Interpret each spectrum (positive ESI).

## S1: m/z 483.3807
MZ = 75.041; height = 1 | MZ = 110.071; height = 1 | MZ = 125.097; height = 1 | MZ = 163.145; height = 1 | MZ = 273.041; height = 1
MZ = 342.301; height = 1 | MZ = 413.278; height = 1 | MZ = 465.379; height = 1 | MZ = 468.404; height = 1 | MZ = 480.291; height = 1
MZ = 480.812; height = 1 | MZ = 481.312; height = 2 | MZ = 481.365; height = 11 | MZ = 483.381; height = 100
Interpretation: The ion is C30H52NaO3+. A better scan would help confirm this. RT 9.9 min.

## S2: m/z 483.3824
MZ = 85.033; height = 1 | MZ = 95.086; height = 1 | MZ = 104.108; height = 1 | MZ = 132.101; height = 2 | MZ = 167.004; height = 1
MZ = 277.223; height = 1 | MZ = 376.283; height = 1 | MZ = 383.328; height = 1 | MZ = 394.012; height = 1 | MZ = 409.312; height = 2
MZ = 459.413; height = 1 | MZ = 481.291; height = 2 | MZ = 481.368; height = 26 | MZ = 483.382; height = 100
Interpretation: The ion is C30H52NaO3+. A better scan would help confirm this. RT 10.0 min.

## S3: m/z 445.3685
MZ = 109.101; height = 8; ion = C8H13+ | MZ = 165.093; height = 65; ion = C10H13O2+ | MZ = 187.148; height = 10; ion = C14H19+ | MZ = 188.114; height = 8 | MZ = 193.174; height = 8
MZ = 203.108; height = 17; ion = C13H15O2+ | MZ = 205.124; height = 10; ion = C13H17O2+ | MZ = 231.140; height = 9; ion = C15H19O2+ | MZ = 412.333; height = 8 | MZ = 427.359; height = 100; ion = C29H47O2+ (loss of H2O)
MZ = 428.356; height = 15 | MZ = 442.429; height = 13 | MZ = 443.329; height = 13 | MZ = 443.445; height = 8
Interpretation: Best ion formula, uncertain: C29H49O3+. Class: Prenol lipids. RT 10.1 min.

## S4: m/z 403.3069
MZ = 79.056; height = 6; ion = C6H7+ | MZ = 97.064; height = 8; ion = C6H9O+ | MZ = 109.068; height = 10 | MZ = 147.079; height = 5 | MZ = 163.202; height = 4
MZ = 171.139; height = 100; ion = C10H19O2+ | MZ = 172.143; height = 8 | MZ = 285.096; height = 4 | MZ = 319.184; height = 5 | MZ = 333.686; height = 6
MZ = 337.204; height = 8 | MZ = 355.216; height = 5 | MZ = 382.258; height = 4 | MZ = 401.346; height = 23
Interpretation: Best ion formula, uncertain: C22H43O6+. RT 10.0 min.
Chance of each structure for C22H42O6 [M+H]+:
  0.14 Triethylene glycol bis(2-ethylhexanoate), CCCCC(CC)C(=O)OCCOCCOCCOC(=O)C(CC)CCCC
  0.86 other

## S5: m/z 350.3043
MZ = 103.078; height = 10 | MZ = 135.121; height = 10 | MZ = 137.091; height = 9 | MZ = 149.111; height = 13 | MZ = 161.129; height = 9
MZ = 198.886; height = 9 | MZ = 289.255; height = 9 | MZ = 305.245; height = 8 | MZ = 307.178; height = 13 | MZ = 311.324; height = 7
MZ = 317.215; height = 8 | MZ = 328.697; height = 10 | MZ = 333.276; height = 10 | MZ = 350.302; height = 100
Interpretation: The ion is C20H41NNaO2+. This ion alone may not settle the call. RT 10.0 min.

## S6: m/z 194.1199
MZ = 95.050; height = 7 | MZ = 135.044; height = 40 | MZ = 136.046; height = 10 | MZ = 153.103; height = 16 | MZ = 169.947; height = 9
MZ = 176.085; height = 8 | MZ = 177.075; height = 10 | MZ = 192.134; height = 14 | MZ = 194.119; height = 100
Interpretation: The ion is C11H16NO2+. A better scan would help confirm this. RT 10.1 min.

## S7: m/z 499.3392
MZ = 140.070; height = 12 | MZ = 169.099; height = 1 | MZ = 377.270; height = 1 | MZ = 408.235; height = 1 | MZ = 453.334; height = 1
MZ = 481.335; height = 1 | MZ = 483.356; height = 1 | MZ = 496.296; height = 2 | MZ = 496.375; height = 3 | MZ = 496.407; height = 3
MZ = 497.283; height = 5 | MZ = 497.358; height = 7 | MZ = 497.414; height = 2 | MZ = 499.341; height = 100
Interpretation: Best ion formula, uncertain: C24H52O8P+. A better scan would help confirm this. RT 9.8 min.

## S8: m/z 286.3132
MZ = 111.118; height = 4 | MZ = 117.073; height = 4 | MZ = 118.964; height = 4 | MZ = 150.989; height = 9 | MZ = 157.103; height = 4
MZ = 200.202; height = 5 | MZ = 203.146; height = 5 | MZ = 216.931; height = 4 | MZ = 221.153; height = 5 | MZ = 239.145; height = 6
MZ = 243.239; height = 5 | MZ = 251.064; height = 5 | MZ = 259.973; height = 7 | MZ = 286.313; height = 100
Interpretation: Best ion formula, uncertain: C18H40NO+. A better scan would help confirm this. RT 9.8 min.

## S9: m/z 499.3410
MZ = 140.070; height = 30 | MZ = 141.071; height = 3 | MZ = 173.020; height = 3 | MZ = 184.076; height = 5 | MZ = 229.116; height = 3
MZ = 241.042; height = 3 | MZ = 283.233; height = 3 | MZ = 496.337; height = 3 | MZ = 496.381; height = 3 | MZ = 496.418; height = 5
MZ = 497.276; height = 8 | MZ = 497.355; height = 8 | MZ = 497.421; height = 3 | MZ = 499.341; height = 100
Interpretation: Best ion formula, uncertain: C24H52O8P+. A better scan would help confirm this. RT 9.9 min.

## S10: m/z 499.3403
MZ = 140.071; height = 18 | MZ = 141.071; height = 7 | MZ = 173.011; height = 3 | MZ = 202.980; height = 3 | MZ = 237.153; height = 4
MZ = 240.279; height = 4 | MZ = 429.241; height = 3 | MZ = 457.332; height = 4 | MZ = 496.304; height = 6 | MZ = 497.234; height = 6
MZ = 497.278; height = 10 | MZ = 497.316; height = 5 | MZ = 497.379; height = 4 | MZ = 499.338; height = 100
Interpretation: Best ion formula, uncertain: C24H52O8P+. A better scan would help confirm this. RT 10.0 min.

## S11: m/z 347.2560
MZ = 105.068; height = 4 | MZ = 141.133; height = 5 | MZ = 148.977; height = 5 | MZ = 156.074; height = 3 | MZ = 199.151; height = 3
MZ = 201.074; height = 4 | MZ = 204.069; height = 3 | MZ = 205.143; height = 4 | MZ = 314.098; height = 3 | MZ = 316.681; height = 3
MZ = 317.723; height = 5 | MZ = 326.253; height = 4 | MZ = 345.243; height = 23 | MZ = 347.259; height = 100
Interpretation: Best ion formula, uncertain: C20H36NaO3+. A better scan would help confirm this. RT 10.1 min.

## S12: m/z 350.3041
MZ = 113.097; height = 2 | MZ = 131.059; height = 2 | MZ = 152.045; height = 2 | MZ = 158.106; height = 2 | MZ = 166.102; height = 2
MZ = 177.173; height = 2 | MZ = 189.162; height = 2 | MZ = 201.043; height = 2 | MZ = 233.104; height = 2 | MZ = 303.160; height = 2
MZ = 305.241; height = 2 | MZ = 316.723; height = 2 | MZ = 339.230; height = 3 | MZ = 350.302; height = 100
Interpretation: The ion is C20H41NNaO2+. This ion alone may not settle the call. RT 10.0 min.

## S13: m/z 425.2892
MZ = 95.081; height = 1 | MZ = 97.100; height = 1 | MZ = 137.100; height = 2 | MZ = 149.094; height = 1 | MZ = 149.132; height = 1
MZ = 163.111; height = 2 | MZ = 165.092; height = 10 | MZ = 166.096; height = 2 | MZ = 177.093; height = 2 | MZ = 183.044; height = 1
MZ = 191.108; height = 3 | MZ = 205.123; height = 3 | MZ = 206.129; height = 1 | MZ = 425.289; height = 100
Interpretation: Fragments with one fitting formula: 97.100 C7H13+. RT 10.1 min.

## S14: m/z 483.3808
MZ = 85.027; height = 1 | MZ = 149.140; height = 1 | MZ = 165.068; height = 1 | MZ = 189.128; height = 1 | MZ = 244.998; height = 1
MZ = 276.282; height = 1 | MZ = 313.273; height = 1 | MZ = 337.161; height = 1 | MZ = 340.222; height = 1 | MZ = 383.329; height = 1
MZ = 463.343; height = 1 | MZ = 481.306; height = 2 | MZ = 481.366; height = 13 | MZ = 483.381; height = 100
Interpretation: The ion is C30H52NaO3+. A better scan would help confirm this. RT 9.9 min.

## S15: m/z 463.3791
MZ = 149.097; height = 6; ion = C10H13O+ | MZ = 165.092; height = 44; ion = C10H13O2+ | MZ = 166.096; height = 6 | MZ = 177.094; height = 3 | MZ = 191.109; height = 4; ion = C12H15O2+
MZ = 205.121; height = 5; ion = C13H17O2+ | MZ = 427.286; height = 3 | MZ = 427.358; height = 100; ion = C29H47O2+ (loss of 2 H2O) | MZ = 428.363; height = 21 | MZ = 429.369; height = 4
MZ = 445.371; height = 10; ion = C29H49O3+ (loss of H2O)
Interpretation: Tentatively Cc1c(C)c2c(c(C)c1O)CCC(C)(CCCC(C)CCCC(C)(O)CCCC(C)(C)O)O2 or a related isomer (C29H50O4, [M+H]+). Class: Prenol lipids. RT 10.1 min.
Chance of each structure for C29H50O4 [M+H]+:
  0.37 Cc1c(C)c2c(c(C)c1O)CCC(C)(CCCC(C)CCCC(C)(O)CCCC(C)(C)O)O2
  0.10 CC1=C(C)C(=O)C(CCC(C)(O)CCCC(C)CCCC(C)CCCC(C)(C)O)=C(C)C1=O
  0.09 Cc1c(C)c2c(c(C)c1O)CCC(C)(CCCC(C)CC(O)CC(C)CCCC(C)(C)O)O2
  0.04 Cc1c(C)c2c(c(C)c1O)CC(O)C(C)(CCCC(C)CCCC(C)CCCC(C)CO)O2 (in silico)
  0.40 other

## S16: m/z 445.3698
MZ = 149.098; height = 10; ion = C10H13O+ | MZ = 161.063; height = 8 | MZ = 165.093; height = 56; ion = C10H13O2+ | MZ = 177.093; height = 8; ion = C11H13O2+ | MZ = 205.127; height = 18
MZ = 219.136; height = 12 | MZ = 231.142; height = 14 | MZ = 300.297; height = 9 | MZ = 400.340; height = 9 | MZ = 402.266; height = 9
MZ = 427.358; height = 100; ion = C29H47O2+ (loss of H2O) | MZ = 428.359; height = 12 | MZ = 429.362; height = 9 | MZ = 443.255; height = 35
Interpretation: Best ion formula, uncertain: C29H49O3+. RT 10.2 min.

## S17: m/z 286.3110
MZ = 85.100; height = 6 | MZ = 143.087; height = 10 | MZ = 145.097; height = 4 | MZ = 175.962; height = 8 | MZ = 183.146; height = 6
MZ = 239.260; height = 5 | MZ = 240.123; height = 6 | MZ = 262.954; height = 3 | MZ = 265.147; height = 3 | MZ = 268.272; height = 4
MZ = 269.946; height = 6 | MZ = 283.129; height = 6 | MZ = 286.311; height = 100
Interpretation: Best ion formula, uncertain: C18H40NO+. A better scan would help confirm this. RT 10.0 min.

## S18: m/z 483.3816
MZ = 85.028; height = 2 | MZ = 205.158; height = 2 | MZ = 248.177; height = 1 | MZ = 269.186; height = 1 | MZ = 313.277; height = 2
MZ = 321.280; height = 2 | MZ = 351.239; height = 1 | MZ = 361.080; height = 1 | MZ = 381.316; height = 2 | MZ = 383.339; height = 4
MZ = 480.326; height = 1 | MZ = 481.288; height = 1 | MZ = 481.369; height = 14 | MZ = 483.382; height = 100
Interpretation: The ion is C30H52NaO3+. A better scan would help confirm this. RT 9.9 min.

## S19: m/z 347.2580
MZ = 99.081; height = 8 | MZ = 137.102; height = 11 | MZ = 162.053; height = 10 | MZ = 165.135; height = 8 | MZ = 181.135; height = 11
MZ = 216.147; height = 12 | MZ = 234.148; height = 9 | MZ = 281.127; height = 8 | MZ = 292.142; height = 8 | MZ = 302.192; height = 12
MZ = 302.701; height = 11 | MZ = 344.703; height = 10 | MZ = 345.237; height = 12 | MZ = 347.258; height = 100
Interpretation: Best ion formula, uncertain: C20H36NaO3+. A better scan would help confirm this. RT 10.1 min.

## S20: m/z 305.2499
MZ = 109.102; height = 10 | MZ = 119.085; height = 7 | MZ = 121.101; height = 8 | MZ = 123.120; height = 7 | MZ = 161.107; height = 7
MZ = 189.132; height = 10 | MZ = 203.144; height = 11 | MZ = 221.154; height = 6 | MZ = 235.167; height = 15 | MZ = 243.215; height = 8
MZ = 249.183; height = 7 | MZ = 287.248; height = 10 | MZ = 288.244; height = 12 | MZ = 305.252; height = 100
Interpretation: The ion is C20H33O2+. RT 9.8 min.

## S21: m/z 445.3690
MZ = 109.101; height = 7; ion = C8H13+ | MZ = 149.091; height = 8 | MZ = 165.091; height = 95; ion = C10H13O2+ | MZ = 167.096; height = 8 | MZ = 174.107; height = 9
MZ = 191.113; height = 12 | MZ = 203.109; height = 16; ion = C13H15O2+ | MZ = 205.124; height = 19; ion = C13H17O2+ | MZ = 427.359; height = 100; ion = C29H47O2+ (loss of H2O) | MZ = 428.370; height = 35
MZ = 429.363; height = 8 | MZ = 443.266; height = 10 | MZ = 443.309; height = 12 | MZ = 445.369; height = 11; ion = C29H49O3+ (precursor)
Interpretation: Best ion formula, uncertain: C29H49O3+. Class: Prenol lipids. RT 10.1 min.

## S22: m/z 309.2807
MZ = 81.067; height = 26 | MZ = 95.085; height = 26; ion = C7H11+ | MZ = 97.073; height = 17 | MZ = 121.101; height = 17; ion = C9H13+ | MZ = 123.116; height = 20; ion = C9H15+
MZ = 133.102; height = 18; ion = C10H13+ | MZ = 165.132; height = 19 | MZ = 165.166; height = 21; ion = C12H21+ | MZ = 179.183; height = 31 | MZ = 245.228; height = 69; ion = C18H29+ (loss of C2H8O2)
MZ = 246.228; height = 16 | MZ = 263.234; height = 100 | MZ = 264.244; height = 27 | MZ = 309.281; height = 66; ion = C20H37O2+ (precursor)
Interpretation: The ion is C20H37O2+. Class: Fatty Acyls. RT 9.9 min.

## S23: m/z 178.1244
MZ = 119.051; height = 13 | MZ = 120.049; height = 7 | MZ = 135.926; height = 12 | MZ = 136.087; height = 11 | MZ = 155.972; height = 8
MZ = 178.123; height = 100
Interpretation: The ion is C11H16NO+. A better scan would help confirm this. RT 10.1 min.

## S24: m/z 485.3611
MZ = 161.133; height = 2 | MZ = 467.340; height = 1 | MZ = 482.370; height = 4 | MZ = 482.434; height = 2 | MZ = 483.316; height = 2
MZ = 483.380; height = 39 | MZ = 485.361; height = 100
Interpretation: Best ion formula, uncertain: C29H50NaO4+. This ion alone may not settle the call. RT 10.1 min.

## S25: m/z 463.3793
MZ = 97.100; height = 4; ion = C7H13+ | MZ = 165.092; height = 51; ion = C10H13O2+ | MZ = 166.096; height = 9 | MZ = 177.092; height = 6; ion = C11H13O2+ | MZ = 191.109; height = 7; ion = C12H15O2+
MZ = 199.116; height = 3 | MZ = 203.106; height = 4 | MZ = 205.122; height = 15; ion = C13H17O2+ | MZ = 219.139; height = 5; ion = C14H19O2+ | MZ = 232.145; height = 4
MZ = 399.320; height = 4 | MZ = 427.358; height = 100; ion = C29H47O2+ (loss of 2 H2O) | MZ = 428.362; height = 34 | MZ = 445.368; height = 10; ion = C29H49O3+ (loss of H2O)
Interpretation: Tentatively Cc1c(C)c2c(c(C)c1O)CCC(C)(CCCC(C)CCCC(C)(O)CCCC(C)(C)O)O2 or a related isomer (C29H50O4, [M+H]+). Class: Prenol lipids. RT 10.2 min.
Chance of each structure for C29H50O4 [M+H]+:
  0.37 Cc1c(C)c2c(c(C)c1O)CCC(C)(CCCC(C)CCCC(C)(O)CCCC(C)(C)O)O2
  0.10 CC1=C(C)C(=O)C(CCC(C)(O)CCCC(C)CCCC(C)CCCC(C)(C)O)=C(C)C1=O
  0.09 Cc1c(C)c2c(c(C)c1O)CCC(C)(CCCC(C)CC(O)CC(C)CCCC(C)(C)O)O2
  0.04 Cc1c(C)c2c(c(C)c1O)CC(O)C(C)(CCCC(C)CCCC(C)CCCC(C)CO)O2 (in silico)
  0.40 other

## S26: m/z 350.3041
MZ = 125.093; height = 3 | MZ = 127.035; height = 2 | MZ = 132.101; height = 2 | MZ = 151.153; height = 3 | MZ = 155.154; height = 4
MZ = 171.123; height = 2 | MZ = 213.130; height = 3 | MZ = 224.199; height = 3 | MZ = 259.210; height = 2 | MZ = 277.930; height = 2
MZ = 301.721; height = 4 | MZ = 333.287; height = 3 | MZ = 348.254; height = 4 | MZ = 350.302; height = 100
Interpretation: The ion is C20H41NNaO2+. This ion alone may not settle the call. RT 10.0 min.

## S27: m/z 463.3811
MZ = 149.096; height = 5; ion = C10H13O+ | MZ = 165.092; height = 35; ion = C10H13O2+ | MZ = 177.089; height = 5 | MZ = 203.110; height = 4 | MZ = 205.124; height = 4; ion = C13H17O2+
MZ = 233.155; height = 3 | MZ = 427.303; height = 4 | MZ = 427.358; height = 100; ion = C29H47O2+ (loss of 2 H2O) | MZ = 428.360; height = 22 | MZ = 445.366; height = 8; ion = C29H49O3+ (loss of H2O)
Interpretation: Tentatively Cc1c(C)c2c(c(C)c1O)CCC(C)(CCCC(C)CCCC(C)(O)CCCC(C)(C)O)O2 or a related isomer (C29H50O4, [M+H]+). Class: Prenol lipids. RT 10.1 min.
Chance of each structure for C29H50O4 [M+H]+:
  0.37 Cc1c(C)c2c(c(C)c1O)CCC(C)(CCCC(C)CCCC(C)(O)CCCC(C)(C)O)O2
  0.10 CC1=C(C)C(=O)C(CCC(C)(O)CCCC(C)CCCC(C)CCCC(C)(C)O)=C(C)C1=O
  0.09 Cc1c(C)c2c(c(C)c1O)CCC(C)(CCCC(C)CC(O)CC(C)CCCC(C)(C)O)O2
  0.04 Cc1c(C)c2c(c(C)c1O)CC(O)C(C)(CCCC(C)CCCC(C)CCCC(C)CO)O2 (in silico)
  0.40 other

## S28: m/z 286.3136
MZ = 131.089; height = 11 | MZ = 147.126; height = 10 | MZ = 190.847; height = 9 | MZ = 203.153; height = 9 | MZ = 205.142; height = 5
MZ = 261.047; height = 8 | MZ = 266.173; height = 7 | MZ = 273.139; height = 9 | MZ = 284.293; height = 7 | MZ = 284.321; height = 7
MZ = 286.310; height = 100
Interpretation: Best ion formula, uncertain: C18H40NO+. A better scan would help confirm this. RT 10.1 min.

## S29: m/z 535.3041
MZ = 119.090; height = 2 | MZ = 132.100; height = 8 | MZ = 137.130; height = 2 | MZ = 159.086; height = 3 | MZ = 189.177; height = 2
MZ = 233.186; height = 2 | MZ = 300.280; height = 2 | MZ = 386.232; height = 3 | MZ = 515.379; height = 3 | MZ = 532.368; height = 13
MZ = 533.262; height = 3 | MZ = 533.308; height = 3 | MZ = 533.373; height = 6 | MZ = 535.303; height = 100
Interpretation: No confident match or formula. RT 10.0 min.

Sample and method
Organism or sample type: Mus musculus
Mass spectrometer: maXis
Treatment: high-fat diet
Material: feces
Method: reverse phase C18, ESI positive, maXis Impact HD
Strain: C57Bl/6
Time: 6 months
Antibiotics: none
Health: NASH, obese, no b or t cells
Extract: ethanol-water (9:1)
Dataset: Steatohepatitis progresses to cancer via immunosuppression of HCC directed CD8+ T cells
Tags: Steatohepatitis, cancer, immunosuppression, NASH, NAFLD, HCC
